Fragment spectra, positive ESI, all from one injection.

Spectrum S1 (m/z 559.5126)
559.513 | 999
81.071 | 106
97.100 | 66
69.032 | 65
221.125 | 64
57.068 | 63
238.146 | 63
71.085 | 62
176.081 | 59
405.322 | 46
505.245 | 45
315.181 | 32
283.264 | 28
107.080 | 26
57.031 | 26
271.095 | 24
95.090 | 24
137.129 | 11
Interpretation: Best ion formula, uncertain: C34H68N2NaO2+. Another ion of the same compound would help confirm this. Observed at 2.7 min.
Peak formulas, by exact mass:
57.068 = C4H9+
71.085 = C5H11+
81.071 = C6H9+
97.100 = C7H13+
107.080 = C3H11N2O2+
221.125 = C10H18N2NaO2+
283.264 = C18H35O2+
559.513 = precursor

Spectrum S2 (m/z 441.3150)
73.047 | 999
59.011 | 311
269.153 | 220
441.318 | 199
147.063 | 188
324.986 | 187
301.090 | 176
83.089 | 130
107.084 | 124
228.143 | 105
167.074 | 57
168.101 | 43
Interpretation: Likely siloxane background ion. A better scan would help confirm this. Observed at 2.8 min.

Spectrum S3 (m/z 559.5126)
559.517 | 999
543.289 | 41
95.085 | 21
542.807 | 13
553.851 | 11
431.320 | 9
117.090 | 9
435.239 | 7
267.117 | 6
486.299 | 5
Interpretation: Composition C34H68N2NaO2+; not identified further. Another ion of the same compound would help confirm this. Observed at 2.8 min.

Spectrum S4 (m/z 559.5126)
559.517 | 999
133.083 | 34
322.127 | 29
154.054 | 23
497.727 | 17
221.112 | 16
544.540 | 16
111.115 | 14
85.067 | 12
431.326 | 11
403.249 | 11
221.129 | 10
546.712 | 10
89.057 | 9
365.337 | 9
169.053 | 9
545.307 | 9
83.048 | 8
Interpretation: Composition C34H68N2NaO2+; not identified further. Another ion of the same compound would help confirm this. Observed at 2.8 min.

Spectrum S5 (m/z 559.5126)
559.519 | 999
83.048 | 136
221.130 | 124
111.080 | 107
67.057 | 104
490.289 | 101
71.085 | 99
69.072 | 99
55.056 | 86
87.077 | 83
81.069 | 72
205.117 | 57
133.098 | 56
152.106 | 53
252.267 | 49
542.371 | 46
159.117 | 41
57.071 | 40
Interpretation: Ion C34H68N2NaO2+, likely [M+Na]+ of C34H68N2O2; structure open. Another ion of the same compound would help confirm this. Observed at 2.8 min.
Peak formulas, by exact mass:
57.071 = C4H9+
71.085 = C5H11+
83.048 = C5H7O+
111.080 = C7H11O+
152.106 = C9H14NO+
159.117 = C12H15+
205.117 = C11H18NaO2+
252.267 = C17H34N+
559.519 = precursor

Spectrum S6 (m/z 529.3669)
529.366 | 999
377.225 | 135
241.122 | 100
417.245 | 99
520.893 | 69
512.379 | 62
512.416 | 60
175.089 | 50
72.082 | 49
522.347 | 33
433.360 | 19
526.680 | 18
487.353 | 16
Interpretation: Mass differences fit C2H2O to 487.353. Fragments with one fitting formula: 72.082 C4H10N+. No formula scored well. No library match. Observed at 2.8 min.

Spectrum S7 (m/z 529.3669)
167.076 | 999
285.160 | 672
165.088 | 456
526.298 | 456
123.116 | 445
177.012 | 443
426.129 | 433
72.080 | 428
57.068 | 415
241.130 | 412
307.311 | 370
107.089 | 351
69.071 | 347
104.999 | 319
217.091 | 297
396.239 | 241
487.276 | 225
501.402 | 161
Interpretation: Fragments with one fitting formula: 72.080 C4H10N+, 69.071 C5H9+, 57.068 C4H9+. No formula scored well. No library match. Observed at 2.8 min.

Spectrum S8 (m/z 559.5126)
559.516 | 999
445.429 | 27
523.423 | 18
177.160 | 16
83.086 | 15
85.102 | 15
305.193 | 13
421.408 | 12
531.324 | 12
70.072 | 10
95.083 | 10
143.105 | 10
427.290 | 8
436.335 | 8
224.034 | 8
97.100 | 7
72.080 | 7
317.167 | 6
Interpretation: Best ion formula, uncertain: C34H68N2NaO2+. Another ion of the same compound would help confirm this. Observed at 2.8 min.

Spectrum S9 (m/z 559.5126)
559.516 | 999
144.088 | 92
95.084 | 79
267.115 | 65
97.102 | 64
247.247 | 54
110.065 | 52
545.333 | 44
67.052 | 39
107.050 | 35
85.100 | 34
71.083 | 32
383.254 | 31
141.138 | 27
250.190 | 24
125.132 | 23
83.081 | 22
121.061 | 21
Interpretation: Best ion formula, uncertain: C34H68N2NaO2+. Another ion of the same compound would help confirm this. Observed at 2.8 min.
Peak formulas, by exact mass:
85.100 = C6H13+
97.102 = C7H13+
107.050 = C7H7O+
121.061 = C6H10NaO+
125.132 = C9H17+
141.138 = C8H17N2+
559.516 = precursor

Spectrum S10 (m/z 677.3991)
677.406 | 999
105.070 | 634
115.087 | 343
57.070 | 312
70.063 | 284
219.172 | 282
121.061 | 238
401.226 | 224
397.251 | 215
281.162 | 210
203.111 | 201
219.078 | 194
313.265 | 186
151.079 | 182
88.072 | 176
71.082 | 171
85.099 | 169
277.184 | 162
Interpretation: Fragments with one fitting formula: 115.087 C5H11N2O+, 105.070 C8H9+, 85.099 C6H13+, 57.070 C4H9+. No formula scored well. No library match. Observed at 2.8 min.

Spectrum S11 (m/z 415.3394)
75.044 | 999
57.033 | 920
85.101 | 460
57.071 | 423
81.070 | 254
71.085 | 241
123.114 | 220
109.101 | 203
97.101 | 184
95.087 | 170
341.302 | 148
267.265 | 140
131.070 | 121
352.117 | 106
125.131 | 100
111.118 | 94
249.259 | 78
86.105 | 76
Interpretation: Ion C24H47O5+, likely [M+H]+ of C24H46O5; structure open. Likely class: Glycerolipids. Observed at 2.9 min.
Peak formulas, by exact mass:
57.033 = C3H5O+
57.071 = C4H9+
71.085 = C5H11+
75.044 = C3H7O2+
81.070 = C6H9+
85.101 = C6H13+
97.101 = C7H13+
109.101 = C8H13+
111.118 = C8H15+
125.131 = C9H17+
131.070 = C6H11O3+
249.259 = C18H33+
267.265 = C18H35O+
341.302 = C21H41O3+ (C3H6O2 lost)
Possible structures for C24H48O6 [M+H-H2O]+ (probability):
3-(2,3-Dihydroxypropoxy)-2-hydroxypropyl stearate, CCCCCCCCCCCCCCCCCC(=O)OCC(O)COCC(O)CO, p=0.11
[2-(2,3-dihydroxypropoxy)-3-hydroxypropyl] octadecanoate, CCCCCCCCCCCCCCCCCC(=O)OCC(CO)OCC(O)CO, p=0.03
other, p=0.86

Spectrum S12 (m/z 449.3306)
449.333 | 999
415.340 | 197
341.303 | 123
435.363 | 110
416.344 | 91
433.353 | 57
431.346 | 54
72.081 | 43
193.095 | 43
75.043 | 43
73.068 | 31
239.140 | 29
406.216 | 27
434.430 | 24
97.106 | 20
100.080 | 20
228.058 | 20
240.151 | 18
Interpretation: Fragments with one fitting formula: 75.043 C3H7O2+, 72.081 C4H10N+. No formula scored well. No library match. Observed at 2.9 min.

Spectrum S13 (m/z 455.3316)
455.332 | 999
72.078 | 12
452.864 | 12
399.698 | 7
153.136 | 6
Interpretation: Best ion formula, uncertain: C24H48NaO6+. A better scan would help confirm this. Observed at 2.9 min.

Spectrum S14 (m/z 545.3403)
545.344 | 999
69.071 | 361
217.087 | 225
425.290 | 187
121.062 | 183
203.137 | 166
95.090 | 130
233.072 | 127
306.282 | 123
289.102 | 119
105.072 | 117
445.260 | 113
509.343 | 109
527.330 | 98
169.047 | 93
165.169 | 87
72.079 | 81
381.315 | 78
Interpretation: Mass differences fit H2O to 527.330. Fragments with one fitting formula: 72.079 C4H10N+. No formula scored well. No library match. Observed at 2.9 min.

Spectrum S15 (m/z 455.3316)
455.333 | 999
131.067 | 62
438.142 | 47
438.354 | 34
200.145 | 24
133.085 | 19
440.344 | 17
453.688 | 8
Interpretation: Best ion formula, uncertain: C24H48NaO6+. A better scan would help confirm this. Observed at 2.9 min.

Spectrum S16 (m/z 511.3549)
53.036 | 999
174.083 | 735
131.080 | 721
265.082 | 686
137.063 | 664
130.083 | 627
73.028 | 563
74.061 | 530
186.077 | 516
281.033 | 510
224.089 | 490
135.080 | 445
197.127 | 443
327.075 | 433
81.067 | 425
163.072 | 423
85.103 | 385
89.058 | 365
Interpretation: Fragments with one fitting formula: 89.058 C4H9O2+, 74.061 C3H8NO+, 73.028 C3H5O2+. No formula scored well. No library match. Observed at 3.0 min.

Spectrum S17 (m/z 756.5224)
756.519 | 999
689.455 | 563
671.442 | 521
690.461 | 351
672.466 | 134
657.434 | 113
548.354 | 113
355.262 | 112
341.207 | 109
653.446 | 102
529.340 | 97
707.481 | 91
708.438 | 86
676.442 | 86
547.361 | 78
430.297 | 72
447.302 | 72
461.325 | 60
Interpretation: Best ion formula, uncertain: C41H75NO9P+. A better scan would help confirm this. Observed at 3.1 min.
Peak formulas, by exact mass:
430.297 = C26H40NO4+
447.302 = C27H44O3P+
461.325 = C28H45O5+
671.442 = C40H64O6P+ (CH11NO3 lost)
672.466 = C40H67NO5P+ (CH8O4 lost)
689.455 = C40H66O7P+ (CH9NO2 lost)
756.519 = precursor

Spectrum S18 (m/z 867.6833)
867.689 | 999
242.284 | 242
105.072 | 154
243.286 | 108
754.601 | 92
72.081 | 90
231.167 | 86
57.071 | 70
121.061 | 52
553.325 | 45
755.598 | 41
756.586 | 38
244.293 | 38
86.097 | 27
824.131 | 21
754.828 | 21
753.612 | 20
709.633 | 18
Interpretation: Fragments with one fitting formula: 86.097 C5H12N+, 72.081 C4H10N+, 57.071 C4H9+. No formula scored well. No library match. Observed at 3.1 min.

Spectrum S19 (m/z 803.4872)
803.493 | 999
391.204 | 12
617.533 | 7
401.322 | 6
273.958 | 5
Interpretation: Tentatively COC(=O)C(C)C1OC(CC2CC(OC)C(C)C3(O2)OC(C)(C2CCC(C)(C4OC(C5OC(O)(COC(C)=O)C(C)CC5C)CC4C)O2)CC3C)CCC1C or a related isomer (C43H72O12, [M+Na]+). Another ion of the same compound would help confirm this. Observed at 3.3 min.

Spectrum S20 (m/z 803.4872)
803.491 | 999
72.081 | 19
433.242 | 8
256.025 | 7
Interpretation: Best ion formula, uncertain: C43H72NaO12+. Another ion of the same compound would help confirm this. Observed at 3.3 min.

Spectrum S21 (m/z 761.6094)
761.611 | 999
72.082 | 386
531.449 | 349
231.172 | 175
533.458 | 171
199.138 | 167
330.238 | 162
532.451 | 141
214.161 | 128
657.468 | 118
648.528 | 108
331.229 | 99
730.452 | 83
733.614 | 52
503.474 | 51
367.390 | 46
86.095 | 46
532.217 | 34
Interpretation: Mass differences fit CO to 733.614. Fragments with one fitting formula: 86.095 C5H12N+. No formula scored well. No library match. Observed at 3.4 min.

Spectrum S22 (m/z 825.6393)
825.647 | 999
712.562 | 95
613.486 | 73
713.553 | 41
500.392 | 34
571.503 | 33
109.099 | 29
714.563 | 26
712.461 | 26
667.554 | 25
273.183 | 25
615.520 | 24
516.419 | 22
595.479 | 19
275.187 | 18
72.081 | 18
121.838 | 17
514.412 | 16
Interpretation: Fragments with one fitting formula: 72.081 C4H10N+. No formula scored well. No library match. Observed at 3.7 min.

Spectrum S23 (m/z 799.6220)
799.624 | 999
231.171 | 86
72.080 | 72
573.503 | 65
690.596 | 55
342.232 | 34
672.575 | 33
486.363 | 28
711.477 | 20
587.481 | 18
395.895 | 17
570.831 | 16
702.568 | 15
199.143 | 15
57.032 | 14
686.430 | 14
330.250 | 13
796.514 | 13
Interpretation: Fragments with one fitting formula: 72.080 C4H10N+, 57.032 C3H5O+. No formula scored well. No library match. Observed at 3.7 min.

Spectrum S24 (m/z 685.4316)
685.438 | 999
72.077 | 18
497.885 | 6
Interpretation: Best ion formula, uncertain: C42H63NaO4P+. Another ion of the same compound would help confirm this. Observed at 3.8 min.

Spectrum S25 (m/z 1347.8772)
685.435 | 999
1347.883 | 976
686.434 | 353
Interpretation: Composition C84H126NaO8P2+; not identified further. Another ion of the same compound would help confirm this. Some main peaks are unassigned, so the spectrum may be mixed. Observed at 3.8 min.

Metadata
Sample origin: Antarctic bacteria
MS platform: Agilent QTOF
Study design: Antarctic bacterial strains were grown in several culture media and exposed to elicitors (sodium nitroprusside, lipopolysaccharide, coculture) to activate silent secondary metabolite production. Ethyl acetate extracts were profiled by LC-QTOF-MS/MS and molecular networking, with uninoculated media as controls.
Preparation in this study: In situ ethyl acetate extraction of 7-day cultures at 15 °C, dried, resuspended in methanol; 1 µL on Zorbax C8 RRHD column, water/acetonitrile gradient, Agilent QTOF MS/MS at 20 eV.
Medium: CGA
Treatment: sodium nitroprusside (SNP)
Title: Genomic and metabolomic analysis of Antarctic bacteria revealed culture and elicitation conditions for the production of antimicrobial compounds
Keywords: Metabolome, Antarctic, Bacteria
